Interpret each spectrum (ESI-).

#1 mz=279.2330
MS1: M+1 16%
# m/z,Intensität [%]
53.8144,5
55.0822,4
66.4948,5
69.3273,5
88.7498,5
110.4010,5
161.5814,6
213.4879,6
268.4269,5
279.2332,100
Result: Tentative composition C18H31O2-. This scan alone may not settle the call. Elutes at 6.3 min. CE 40.

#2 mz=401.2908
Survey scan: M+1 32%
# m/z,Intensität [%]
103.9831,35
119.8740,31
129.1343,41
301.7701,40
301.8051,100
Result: Tentative composition C22H41O6-. This scan alone may not settle the call. Much of the strong signal is not assigned to this ion. Elutes at 6.3 min. CE 40.

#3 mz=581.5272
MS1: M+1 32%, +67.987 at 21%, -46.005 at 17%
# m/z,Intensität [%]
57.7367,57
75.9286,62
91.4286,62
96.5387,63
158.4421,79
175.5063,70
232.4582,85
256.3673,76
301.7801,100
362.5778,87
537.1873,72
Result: Tentative composition C35H69N2O4-. This scan alone may not settle the call. Much of the strong signal is not assigned to this ion. Elutes at 6.2 min. CE 40.

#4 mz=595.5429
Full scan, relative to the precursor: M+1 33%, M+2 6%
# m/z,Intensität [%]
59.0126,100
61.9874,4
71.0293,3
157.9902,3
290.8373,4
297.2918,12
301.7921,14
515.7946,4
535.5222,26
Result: Main product ions: 535.5222 C34H67N2O2-, 297.2918 C18H37N2O-. Tentative composition C36H71N2O4-. Elutes at 6.2 min. CE 40.

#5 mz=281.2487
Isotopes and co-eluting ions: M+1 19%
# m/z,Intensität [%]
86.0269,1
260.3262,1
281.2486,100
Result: Tentative composition C18H33O2-. This scan alone may not settle the call. Elutes at 6.2 min. CE 40.

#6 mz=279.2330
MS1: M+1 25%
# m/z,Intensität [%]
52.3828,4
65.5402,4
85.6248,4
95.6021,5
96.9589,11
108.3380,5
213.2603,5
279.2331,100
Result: Tentative composition C18H31O2-. May be an in-source fragment. Elutes at 6.3 min. CE 40.

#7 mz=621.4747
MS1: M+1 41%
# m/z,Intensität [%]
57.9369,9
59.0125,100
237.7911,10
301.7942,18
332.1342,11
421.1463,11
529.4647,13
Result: The ion is C37H65O7-. This scan alone may not settle the call. Elutes at 6.2 min. CE 40.

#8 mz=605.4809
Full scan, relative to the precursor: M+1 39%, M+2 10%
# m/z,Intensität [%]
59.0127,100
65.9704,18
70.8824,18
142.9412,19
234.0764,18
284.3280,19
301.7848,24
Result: Tentative composition C37H65O6-. This scan alone may not settle the call. Much of the strong signal is not assigned to this ion. Elutes at 6.3 min. CE 40.

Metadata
Mass spectrometer: Thermo Q Exactive HF hybrid Orbitrap
Sample metadata: run type: blank
Dataset: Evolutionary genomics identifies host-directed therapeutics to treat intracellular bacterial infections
